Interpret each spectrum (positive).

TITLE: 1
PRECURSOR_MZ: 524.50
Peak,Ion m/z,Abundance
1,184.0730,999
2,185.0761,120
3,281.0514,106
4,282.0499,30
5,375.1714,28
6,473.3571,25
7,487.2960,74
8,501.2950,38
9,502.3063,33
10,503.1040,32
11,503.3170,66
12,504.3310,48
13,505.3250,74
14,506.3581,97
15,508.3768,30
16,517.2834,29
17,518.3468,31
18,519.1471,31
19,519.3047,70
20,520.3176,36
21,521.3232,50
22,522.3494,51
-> Likely siloxane background ion. This scan alone may not settle the call. Confidence 0.93. It comes off at 19.3 min.

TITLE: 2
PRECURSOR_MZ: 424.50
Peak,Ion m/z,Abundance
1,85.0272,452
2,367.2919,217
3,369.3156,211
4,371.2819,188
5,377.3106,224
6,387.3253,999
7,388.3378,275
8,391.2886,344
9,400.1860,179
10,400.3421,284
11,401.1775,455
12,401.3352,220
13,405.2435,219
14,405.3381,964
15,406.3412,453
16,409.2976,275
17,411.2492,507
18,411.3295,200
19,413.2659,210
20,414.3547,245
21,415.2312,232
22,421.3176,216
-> Likely siloxane background ion. This scan alone may not settle the call. Confidence 0.93. It comes off at 19.2 min.

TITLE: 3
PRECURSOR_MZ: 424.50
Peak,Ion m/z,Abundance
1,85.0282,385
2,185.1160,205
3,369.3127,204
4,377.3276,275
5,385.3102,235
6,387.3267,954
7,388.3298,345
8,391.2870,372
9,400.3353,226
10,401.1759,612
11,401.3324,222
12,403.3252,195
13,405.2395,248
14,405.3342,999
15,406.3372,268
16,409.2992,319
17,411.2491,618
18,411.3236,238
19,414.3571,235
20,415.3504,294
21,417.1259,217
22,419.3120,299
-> Likely siloxane background ion. This scan alone may not settle the call. Confidence 0.93. It comes off at 19.3 min.

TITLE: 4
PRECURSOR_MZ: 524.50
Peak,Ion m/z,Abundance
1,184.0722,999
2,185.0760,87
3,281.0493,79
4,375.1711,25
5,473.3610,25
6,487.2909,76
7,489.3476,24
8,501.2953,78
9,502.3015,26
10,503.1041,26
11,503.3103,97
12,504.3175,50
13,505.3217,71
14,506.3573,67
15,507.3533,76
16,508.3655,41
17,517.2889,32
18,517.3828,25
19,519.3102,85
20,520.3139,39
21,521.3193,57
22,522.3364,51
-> Likely siloxane background ion. This scan alone may not settle the call. Confidence 0.93. It comes off at 19.3 min.

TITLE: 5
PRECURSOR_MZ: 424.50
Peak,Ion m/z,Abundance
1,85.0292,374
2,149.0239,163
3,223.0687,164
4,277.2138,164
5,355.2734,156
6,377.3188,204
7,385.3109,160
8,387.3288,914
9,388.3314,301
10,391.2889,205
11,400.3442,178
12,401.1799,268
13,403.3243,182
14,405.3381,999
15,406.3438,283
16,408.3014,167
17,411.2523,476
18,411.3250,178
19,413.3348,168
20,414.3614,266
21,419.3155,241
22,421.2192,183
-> Likely siloxane background ion. This scan alone may not settle the call. Confidence 0.93. It comes off at 19.3 min.

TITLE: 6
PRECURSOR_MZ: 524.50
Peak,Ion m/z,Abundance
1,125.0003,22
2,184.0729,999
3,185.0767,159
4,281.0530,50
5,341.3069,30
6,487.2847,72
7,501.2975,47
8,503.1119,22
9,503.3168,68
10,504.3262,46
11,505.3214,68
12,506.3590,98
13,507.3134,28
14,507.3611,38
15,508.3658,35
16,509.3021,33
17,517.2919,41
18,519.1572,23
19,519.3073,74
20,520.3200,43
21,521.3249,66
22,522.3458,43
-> Likely siloxane background ion. This scan alone may not settle the call. Confidence 0.93. It comes off at 19.2 min.

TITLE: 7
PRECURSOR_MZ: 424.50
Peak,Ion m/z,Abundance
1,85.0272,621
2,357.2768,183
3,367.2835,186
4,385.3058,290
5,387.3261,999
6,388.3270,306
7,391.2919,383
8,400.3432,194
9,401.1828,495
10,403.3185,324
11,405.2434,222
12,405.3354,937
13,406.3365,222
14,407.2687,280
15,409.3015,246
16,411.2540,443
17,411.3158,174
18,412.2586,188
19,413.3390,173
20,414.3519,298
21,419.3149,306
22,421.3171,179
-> Likely siloxane background ion. This scan alone may not settle the call. Confidence 0.93. It comes off at 19.2 min.

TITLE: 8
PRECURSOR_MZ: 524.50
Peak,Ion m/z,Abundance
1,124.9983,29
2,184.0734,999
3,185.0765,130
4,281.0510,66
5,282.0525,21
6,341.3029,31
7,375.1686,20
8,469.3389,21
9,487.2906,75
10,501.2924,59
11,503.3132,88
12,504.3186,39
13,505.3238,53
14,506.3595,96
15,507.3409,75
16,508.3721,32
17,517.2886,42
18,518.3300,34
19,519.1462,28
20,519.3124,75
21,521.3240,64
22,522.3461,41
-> Likely siloxane background ion. This scan alone may not settle the call. Confidence 0.93. It comes off at 19.2 min.

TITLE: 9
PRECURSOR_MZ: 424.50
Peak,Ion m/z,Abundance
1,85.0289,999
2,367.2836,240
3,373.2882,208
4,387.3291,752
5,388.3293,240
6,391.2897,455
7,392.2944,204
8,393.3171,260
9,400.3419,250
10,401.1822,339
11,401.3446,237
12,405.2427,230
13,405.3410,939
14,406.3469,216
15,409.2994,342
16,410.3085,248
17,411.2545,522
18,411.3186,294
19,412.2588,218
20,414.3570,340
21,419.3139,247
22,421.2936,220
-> Likely siloxane background ion. This scan alone may not settle the call. Confidence 0.93. It comes off at 19.2 min.

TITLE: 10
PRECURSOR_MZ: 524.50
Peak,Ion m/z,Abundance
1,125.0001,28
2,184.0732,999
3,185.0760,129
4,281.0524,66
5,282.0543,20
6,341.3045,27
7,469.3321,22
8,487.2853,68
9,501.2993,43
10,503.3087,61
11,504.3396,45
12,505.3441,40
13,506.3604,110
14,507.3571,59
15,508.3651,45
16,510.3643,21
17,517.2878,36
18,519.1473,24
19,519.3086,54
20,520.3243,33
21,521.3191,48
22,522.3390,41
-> Likely siloxane background ion. This scan alone may not settle the call. Confidence 0.93. It comes off at 19.2 min.

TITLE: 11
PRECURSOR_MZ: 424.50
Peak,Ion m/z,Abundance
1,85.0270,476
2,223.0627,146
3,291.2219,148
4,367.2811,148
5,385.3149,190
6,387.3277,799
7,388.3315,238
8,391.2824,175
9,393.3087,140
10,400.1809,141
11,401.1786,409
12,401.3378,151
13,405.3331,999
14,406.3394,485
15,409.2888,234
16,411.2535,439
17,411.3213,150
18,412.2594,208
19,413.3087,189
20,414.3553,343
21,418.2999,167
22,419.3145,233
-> Likely siloxane background ion. This scan alone may not settle the call. Confidence 0.93. It comes off at 19.2 min.

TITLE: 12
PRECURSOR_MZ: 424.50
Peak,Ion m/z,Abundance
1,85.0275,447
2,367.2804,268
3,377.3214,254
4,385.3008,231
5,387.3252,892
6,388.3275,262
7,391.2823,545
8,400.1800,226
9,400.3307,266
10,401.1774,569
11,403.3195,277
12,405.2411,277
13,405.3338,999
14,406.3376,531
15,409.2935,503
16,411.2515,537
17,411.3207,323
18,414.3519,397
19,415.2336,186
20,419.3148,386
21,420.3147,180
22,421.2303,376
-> Likely siloxane background ion. This scan alone may not settle the call. Confidence 0.93. It comes off at 19.2 min.

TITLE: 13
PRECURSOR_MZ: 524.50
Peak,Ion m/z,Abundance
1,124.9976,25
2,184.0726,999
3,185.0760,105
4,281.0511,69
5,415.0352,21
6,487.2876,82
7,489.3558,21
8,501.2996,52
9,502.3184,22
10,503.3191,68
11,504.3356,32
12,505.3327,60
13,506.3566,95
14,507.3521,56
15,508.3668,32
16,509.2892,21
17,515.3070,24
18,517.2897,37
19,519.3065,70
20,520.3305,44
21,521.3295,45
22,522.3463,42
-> Likely siloxane background ion. This scan alone may not settle the call. Confidence 0.93. It comes off at 19.2 min.

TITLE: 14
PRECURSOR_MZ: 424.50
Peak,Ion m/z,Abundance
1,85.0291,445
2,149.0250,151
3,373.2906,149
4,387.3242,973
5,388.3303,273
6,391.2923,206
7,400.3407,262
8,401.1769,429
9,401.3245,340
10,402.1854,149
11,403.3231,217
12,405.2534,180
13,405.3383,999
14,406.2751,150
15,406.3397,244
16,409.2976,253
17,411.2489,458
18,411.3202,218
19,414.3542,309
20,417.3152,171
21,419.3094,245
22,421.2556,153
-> Likely siloxane background ion. This scan alone may not settle the call. Confidence 0.93. It comes off at 19.3 min.

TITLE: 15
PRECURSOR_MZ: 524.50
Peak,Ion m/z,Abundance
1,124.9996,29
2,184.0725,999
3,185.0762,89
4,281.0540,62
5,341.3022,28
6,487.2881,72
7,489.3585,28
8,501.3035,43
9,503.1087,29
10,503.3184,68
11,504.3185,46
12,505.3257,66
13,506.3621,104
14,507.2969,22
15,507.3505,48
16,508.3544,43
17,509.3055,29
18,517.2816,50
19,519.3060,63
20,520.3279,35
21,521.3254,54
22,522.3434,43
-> Likely siloxane background ion. This scan alone may not settle the call. Confidence 0.93. It comes off at 19.2 min.

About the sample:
Organism: Homo sapiens
Instrument: TripleTOF 5600+
Sample: method: SWATH positive mode; clinical group: NASH without carcinoma; material: serum
Dataset: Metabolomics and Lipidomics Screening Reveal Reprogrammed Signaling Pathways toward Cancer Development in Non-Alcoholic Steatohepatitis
Keywords: NASH, HCC, Cancer, Metabolomics
Accession: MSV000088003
